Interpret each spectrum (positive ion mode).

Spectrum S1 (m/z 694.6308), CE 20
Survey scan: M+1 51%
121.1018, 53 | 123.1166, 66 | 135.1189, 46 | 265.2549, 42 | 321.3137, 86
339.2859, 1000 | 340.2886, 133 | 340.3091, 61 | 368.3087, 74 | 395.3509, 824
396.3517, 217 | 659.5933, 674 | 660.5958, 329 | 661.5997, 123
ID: Ion formula C43H84NO5+; adduct and structure open. This scan alone may not settle the call. RT = 398 s

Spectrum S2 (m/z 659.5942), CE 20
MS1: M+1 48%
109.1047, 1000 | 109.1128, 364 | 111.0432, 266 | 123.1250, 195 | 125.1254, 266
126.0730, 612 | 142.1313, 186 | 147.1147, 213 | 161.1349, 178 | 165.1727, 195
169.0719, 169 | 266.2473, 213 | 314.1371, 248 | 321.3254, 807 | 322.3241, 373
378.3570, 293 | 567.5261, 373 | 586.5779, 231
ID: Best ion formula, uncertain: C43H79O4+. This scan alone may not settle the call. RT = 402 s

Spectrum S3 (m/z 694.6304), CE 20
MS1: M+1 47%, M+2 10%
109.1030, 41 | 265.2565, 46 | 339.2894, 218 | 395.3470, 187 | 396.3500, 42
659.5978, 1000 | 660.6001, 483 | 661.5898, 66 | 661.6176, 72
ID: C43H84NO5+; most likely C43H80O5 as [M+NH4]+. No structure assigned. This scan alone may not settle the call. RT = 403 s.
Annotated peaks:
  339.2894: C21H39O3+
  659.5978: C43H79O4+ loss of H2O + NH3

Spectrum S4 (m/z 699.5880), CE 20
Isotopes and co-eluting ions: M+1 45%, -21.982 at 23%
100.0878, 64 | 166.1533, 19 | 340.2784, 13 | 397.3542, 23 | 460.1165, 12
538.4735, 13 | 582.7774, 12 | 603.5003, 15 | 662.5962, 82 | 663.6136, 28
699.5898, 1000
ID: Ion formula C43H80NaO5+; adduct and structure open. This ion alone may not settle the call. RT = 401 s

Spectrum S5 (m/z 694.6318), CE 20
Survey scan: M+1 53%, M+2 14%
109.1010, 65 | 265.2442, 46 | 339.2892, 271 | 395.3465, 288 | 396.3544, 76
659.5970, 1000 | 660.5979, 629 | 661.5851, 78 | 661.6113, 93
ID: Best ion formula, uncertain: C43H84NO5+. RT = 402 s.
Annotated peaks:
  109.1010: C8H13+
  339.2892: C21H39O3+
  659.5970: C43H79O4+ loss of H2O + NH3

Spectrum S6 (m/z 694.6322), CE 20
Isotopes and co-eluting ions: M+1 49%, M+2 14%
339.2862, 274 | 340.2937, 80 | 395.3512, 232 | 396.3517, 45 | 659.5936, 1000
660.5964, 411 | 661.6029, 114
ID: Ion formula C43H84NO5+; adduct and structure open. This scan alone may not settle the call. RT = 401 s

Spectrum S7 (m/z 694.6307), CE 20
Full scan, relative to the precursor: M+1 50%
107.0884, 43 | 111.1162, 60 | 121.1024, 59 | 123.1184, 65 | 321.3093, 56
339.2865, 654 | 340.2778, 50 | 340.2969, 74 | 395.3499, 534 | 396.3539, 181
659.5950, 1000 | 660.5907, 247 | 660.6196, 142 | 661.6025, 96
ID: Ion formula C43H84NO5+; adduct and structure open. This scan alone may not settle the call. RT = 399 s

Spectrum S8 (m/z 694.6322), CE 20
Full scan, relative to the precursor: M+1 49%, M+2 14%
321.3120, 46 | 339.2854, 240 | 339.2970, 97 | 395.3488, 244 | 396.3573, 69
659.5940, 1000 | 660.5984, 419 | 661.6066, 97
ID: Best ion formula, uncertain: C43H84NO5+. RT = 401 s.
Annotated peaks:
  659.5940: C43H79O4+ loss of H2O + NH3

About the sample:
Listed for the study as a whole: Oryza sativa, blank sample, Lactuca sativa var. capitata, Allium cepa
Acquired on: Waters Xevo G2 Q-Tof
This injection: organism: Brassica napus; tissue: seed
Dataset: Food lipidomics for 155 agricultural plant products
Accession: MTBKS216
